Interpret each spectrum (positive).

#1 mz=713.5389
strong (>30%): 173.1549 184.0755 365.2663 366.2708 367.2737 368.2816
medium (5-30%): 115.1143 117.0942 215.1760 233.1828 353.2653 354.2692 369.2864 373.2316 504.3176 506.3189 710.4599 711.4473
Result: Low-mass fragments fit 173.1549 C10H21O2+. No confident formula. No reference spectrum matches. Retention 7.2 min.

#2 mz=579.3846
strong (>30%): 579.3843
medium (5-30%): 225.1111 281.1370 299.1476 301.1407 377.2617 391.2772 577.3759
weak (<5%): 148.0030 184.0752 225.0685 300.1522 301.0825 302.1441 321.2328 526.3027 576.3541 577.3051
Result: Best ion formula, uncertain: C33H55O8+. This ion alone may not settle the call. Retention 7.2 min.
Peak assignments: m/z 225.1111 C12H17O4+; m/z 281.1370 C15H21O5+; m/z 299.1476 C15H23O6+; m/z 301.1407 C18H21O4+; m/z 579.3843 C33H55O8+ (precursor)

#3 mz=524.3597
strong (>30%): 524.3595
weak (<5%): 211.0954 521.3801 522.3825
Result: Best ion formula, uncertain: C28H52NaO7+. What was isolated is the M+1 isotope of that ion. Retention 8.1 min.

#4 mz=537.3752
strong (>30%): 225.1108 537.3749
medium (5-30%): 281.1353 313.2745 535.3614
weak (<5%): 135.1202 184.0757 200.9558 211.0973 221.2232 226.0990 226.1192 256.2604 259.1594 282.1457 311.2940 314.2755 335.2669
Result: Best ion formula, uncertain: C29H54NaO7+. Retention 8.2 min.
Peak assignments: m/z 313.2745 C19H37O3+; m/z 537.3749 C29H54NaO7+ (precursor)

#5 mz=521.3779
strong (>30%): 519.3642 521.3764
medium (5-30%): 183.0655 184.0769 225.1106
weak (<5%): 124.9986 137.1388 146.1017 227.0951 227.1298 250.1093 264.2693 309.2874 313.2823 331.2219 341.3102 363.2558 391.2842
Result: Tentative formulas, best first: C26H53N2O8+ 0.11. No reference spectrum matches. Retention 8.3 min.

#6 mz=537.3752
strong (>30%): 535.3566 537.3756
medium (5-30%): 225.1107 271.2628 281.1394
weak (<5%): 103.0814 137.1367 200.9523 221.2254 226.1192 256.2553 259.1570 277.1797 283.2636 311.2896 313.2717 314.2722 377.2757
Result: Ion formula C29H54NaO7+; adduct and structure open. Likely class: Glycerolipids. A better scan would help confirm this. Retention 8.3 min.
Peak assignments: m/z 271.2628 C17H35O2+; m/z 277.1797 C17H25O3+; m/z 281.1394 C15H21O5+; m/z 283.2636 C18H35O2+; m/z 313.2717 C19H37O3+; m/z 537.3756 C29H54NaO7+ (precursor)

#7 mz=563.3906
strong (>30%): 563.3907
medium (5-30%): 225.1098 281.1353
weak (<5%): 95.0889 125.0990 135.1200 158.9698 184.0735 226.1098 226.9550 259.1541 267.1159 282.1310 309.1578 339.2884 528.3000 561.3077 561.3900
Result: Ion C31H56NaO7+, likely [M+Na]+ of C31H56O7; structure open. A better scan would help confirm this. Retention 8.3 min.
Peak assignments: m/z 259.1541 C13H23O5+; m/z 563.3907 C31H56NaO7+ (precursor)

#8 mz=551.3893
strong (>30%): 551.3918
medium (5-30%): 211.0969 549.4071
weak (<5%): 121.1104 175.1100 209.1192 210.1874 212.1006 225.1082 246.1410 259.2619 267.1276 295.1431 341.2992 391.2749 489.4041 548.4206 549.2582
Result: Best ion formula, uncertain: C30H56NaO7+. This ion alone may not settle the call. Retention 8.5 min.

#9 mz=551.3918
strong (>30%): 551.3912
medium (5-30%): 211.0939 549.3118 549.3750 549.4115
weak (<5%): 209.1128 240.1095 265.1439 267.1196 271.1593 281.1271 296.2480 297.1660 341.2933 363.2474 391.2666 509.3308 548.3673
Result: Best ion formula, uncertain: C30H56NaO7+. This ion alone may not settle the call. Retention 8.5 min.

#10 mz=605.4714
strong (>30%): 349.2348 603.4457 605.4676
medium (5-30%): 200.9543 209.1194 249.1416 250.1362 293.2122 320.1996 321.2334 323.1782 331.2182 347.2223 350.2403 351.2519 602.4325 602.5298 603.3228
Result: Best ion formula, uncertain: C35H66NaO6+. A better scan would help confirm this. Retention 8.9 min.

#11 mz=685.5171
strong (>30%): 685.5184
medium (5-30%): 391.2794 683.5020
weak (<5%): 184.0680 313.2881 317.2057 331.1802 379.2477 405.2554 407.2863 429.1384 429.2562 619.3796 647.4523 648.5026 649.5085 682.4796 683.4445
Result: Best ion formula, uncertain: C39H74O7P+. This ion alone may not settle the call. Retention 8.9 min.

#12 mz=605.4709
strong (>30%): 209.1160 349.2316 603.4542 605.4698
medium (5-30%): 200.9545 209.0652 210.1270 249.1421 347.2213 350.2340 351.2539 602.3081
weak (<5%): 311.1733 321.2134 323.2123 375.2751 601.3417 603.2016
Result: Best ion formula, uncertain: C35H66NaO6+. A better scan would help confirm this. Retention 9.0 min.
Peak assignments: m/z 347.2213 C19H32NaO4+; m/z 349.2316 C19H34NaO4+; m/z 351.2539 C21H35O4+; m/z 375.2751 C20H39O6+; m/z 605.4698 C35H66NaO6+ (precursor)

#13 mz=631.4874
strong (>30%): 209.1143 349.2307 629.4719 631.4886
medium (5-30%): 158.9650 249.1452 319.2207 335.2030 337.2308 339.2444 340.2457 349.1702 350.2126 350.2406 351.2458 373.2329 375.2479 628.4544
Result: Ion formula C37H68NaO6+; adduct and structure open. A better scan would help confirm this. Retention 9.0 min.

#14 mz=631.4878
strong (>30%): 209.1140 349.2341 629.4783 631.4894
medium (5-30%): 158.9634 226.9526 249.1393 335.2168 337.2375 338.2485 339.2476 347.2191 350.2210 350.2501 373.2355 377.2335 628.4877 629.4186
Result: Ion C37H68NaO6+, likely [M+Na]+ of C37H68O6; structure open. Likely class: Glycerolipids. A better scan would help confirm this. Retention 9.0 min.
Peak assignments: m/z 209.1140 C10H18NaO3+; m/z 335.2168 C18H32NaO4+; m/z 339.2476 C18H36NaO4+; m/z 373.2355 C21H34NaO4+; m/z 631.4894 C37H68NaO6+ (precursor)

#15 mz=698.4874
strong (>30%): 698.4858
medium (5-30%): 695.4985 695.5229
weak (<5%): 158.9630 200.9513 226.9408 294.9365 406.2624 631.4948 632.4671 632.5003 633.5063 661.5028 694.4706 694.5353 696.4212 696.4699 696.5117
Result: No confident formula. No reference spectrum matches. Retention 9.1 min.

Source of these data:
Source given for the study: animalia
MS platform: maXis
Preparation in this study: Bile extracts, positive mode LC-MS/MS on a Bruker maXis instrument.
Material: bile
Method: positive mode LC-MS/MS, maXis
Project: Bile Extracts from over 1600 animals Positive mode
